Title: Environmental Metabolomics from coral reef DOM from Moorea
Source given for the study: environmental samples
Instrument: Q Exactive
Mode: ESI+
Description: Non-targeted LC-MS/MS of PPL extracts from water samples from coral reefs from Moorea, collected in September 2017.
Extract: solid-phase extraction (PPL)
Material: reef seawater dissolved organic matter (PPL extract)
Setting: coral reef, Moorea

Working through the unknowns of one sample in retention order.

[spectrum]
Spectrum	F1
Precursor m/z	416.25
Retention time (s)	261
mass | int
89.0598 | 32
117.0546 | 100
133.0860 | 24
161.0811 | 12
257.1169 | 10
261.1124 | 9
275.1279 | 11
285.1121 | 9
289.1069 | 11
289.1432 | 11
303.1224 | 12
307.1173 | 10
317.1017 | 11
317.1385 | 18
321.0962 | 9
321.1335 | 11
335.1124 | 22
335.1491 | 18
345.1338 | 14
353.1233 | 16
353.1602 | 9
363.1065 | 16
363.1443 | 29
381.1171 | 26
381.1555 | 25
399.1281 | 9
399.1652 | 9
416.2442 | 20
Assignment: Small ions: 161.0811 C7H13O4+, 133.0860 C6H13O3+, 117.0546 C5H9O3+, 89.0598 C4H9O2+. Often a marker: 133.0860 (polyethylene glycol unit), 89.0598 (polyethylene glycol unit); isomers are possible.

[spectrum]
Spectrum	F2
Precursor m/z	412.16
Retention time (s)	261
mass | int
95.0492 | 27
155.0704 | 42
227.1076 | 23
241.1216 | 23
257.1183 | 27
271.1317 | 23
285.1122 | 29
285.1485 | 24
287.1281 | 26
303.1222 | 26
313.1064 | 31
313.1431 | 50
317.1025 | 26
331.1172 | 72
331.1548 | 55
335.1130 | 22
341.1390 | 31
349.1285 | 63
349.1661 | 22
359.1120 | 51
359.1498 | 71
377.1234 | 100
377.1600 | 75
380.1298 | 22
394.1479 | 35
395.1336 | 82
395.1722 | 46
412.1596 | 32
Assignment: Small ions: 155.0704 C8H11O3+, 95.0492 C6H7O+.

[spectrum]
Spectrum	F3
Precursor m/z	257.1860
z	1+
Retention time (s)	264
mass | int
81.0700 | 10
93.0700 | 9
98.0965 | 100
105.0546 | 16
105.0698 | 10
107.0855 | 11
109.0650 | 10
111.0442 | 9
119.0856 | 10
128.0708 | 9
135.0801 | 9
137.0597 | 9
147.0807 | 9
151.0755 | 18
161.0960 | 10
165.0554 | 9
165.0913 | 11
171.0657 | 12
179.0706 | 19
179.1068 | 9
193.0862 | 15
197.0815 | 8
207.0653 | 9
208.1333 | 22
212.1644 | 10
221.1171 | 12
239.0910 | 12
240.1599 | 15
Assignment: Small ions: 135.0801 C9H11O+, 128.0708 C6H10NO2+, 119.0856 C9H11+, 111.0442 C6H7O2+, 109.0650 C7H9O+, 107.0855 C8H11+, 105.0698 C8H9+, 105.0546 C4H9O3+, 98.0965 C6H12N+, 93.0700 C7H9+, 81.0700 C6H9+.

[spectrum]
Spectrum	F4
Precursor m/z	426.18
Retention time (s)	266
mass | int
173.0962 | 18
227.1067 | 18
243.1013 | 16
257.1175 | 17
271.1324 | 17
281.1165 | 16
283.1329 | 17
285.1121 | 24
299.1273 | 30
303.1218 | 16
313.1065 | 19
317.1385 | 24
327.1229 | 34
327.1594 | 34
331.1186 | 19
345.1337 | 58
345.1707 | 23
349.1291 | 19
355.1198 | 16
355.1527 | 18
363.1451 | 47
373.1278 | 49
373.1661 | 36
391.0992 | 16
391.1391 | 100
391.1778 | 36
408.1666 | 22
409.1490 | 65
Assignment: Unassigned.

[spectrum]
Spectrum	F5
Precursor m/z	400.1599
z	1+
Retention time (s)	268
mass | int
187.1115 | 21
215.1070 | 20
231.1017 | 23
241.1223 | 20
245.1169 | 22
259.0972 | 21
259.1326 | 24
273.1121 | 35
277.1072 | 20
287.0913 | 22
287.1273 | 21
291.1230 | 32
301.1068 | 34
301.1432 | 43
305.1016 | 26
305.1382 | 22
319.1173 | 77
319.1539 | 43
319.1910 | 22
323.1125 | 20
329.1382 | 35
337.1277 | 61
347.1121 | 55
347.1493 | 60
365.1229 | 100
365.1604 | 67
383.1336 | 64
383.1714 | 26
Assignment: Unknown.

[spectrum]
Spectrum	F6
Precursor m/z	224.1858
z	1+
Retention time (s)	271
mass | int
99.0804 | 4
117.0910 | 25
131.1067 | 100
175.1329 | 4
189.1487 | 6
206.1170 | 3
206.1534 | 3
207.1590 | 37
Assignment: Not annotated.

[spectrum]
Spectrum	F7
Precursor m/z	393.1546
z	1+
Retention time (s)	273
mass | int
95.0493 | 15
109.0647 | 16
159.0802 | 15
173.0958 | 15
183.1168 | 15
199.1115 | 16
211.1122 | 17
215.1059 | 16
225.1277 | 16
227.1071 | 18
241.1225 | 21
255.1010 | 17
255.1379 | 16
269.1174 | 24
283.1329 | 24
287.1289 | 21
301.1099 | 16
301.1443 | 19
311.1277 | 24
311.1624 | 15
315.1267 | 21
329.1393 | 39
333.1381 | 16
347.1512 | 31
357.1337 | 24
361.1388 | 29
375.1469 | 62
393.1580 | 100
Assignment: Small ions: 109.0647 C7H9O+, 95.0493 C6H7O+.

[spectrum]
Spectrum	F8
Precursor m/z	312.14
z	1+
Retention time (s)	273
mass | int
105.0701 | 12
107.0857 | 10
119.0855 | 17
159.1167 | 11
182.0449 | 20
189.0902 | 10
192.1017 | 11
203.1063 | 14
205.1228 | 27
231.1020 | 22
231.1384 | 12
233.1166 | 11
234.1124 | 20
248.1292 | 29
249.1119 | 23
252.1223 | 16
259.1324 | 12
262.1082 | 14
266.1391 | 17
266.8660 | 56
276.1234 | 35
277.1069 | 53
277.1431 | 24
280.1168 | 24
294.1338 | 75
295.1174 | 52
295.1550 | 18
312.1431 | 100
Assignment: Small ions: 159.1167 C12H15+, 119.0855 C9H11+, 107.0857 C8H11+, 105.0701 C8H9+.

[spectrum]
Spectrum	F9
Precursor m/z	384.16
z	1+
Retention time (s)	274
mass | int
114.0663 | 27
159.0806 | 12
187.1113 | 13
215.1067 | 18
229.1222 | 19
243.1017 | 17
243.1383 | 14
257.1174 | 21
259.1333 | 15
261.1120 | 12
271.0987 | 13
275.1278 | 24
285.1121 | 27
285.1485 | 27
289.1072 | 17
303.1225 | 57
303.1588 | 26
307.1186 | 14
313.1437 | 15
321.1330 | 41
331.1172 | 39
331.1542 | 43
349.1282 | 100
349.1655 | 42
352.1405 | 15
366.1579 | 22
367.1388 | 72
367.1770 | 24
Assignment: Probably not a sample metabolite as such: calcium adduct ion, CaC13H32N2O6S+. (p = 0.72)

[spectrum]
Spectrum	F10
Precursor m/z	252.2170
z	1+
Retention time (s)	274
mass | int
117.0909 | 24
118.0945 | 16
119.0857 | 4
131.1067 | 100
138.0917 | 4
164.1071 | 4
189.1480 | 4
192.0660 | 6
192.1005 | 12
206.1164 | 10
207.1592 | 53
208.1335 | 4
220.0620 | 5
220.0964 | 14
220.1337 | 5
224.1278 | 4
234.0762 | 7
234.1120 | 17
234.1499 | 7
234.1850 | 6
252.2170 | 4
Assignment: Unassigned.

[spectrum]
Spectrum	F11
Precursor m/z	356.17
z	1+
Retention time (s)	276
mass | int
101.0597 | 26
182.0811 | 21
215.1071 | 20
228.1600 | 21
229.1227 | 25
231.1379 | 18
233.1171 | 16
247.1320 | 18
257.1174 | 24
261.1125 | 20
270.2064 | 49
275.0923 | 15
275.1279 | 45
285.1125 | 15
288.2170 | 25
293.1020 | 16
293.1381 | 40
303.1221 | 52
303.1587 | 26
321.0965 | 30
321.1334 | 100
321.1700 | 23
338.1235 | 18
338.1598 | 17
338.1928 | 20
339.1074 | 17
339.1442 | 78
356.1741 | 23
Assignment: Small ions: 101.0597 C5H9O2+.

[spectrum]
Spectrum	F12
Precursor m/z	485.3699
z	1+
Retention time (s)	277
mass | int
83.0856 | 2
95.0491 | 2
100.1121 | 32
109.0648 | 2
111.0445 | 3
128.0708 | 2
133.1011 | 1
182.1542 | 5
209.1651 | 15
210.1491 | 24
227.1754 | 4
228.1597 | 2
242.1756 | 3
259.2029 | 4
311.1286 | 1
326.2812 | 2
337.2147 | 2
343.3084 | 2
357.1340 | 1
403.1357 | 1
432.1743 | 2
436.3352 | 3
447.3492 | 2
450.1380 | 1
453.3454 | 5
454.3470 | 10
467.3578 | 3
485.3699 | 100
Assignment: Small ions: 128.0708 C6H10NO2+, 111.0445 C6H7O2+, 109.0648 C7H9O+, 100.1121 C6H14N+, 95.0491 C6H7O+, 83.0856 C6H11+.

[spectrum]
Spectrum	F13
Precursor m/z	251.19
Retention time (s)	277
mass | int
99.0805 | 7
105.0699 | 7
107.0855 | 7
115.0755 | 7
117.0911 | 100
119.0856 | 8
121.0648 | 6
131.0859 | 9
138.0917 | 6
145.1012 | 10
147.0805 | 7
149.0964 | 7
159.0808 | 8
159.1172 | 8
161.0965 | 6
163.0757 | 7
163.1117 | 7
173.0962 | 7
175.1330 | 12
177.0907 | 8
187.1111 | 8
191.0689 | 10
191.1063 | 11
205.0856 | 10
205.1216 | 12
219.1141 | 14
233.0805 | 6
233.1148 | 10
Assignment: No confident match or formula.

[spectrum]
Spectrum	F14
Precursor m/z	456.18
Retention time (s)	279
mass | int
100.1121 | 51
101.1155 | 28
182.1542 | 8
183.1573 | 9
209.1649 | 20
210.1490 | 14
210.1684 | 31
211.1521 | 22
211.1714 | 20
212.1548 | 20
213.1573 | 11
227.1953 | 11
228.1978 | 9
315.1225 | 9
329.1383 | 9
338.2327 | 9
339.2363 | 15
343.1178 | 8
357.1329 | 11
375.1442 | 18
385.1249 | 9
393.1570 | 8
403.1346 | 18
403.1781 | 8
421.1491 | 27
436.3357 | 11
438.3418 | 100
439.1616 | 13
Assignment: Small ions: 100.1121 C6H14N+.

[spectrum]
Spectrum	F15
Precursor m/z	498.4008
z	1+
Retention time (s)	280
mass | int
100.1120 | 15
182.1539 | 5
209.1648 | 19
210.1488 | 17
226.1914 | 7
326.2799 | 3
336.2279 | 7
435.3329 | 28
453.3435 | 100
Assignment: Small ions: 100.1120 C6H14N+.

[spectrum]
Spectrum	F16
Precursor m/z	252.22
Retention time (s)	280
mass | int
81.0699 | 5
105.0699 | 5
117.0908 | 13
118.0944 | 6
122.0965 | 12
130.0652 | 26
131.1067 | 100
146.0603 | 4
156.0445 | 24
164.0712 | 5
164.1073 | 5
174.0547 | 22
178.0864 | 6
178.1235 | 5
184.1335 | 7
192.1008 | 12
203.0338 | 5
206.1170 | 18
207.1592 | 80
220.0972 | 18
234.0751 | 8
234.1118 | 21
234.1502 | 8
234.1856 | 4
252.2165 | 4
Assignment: No annotation.

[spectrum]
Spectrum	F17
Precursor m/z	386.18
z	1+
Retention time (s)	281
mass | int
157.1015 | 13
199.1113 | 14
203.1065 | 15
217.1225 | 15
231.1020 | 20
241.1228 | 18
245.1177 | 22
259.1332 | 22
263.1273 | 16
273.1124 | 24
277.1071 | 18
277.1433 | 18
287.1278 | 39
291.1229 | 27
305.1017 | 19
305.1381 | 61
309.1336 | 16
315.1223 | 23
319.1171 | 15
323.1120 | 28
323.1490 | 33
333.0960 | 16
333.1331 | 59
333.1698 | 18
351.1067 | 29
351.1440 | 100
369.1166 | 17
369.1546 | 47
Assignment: Small ions: 157.1015 C12H13+.

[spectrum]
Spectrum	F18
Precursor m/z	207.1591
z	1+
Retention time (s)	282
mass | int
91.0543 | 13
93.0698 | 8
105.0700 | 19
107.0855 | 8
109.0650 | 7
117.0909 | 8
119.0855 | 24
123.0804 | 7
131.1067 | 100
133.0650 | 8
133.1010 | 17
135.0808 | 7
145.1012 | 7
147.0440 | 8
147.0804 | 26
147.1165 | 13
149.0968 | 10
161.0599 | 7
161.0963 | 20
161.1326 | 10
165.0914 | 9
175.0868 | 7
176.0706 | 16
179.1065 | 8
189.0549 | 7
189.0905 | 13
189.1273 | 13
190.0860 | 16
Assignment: Small ions: 131.1067 C7H15O2+, 117.0909 C6H13O2+.

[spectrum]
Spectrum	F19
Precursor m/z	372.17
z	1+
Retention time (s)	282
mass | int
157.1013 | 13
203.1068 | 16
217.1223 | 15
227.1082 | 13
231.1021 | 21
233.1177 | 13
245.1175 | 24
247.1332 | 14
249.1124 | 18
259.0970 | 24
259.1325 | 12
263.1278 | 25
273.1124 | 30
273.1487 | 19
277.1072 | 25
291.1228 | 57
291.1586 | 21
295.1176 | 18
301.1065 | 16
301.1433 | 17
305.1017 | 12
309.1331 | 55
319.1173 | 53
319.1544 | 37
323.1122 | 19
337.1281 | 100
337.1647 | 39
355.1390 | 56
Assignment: Probably not a sample metabolite as such: calcium adduct ion, CaC16H30NO6+. (p = 0.80)
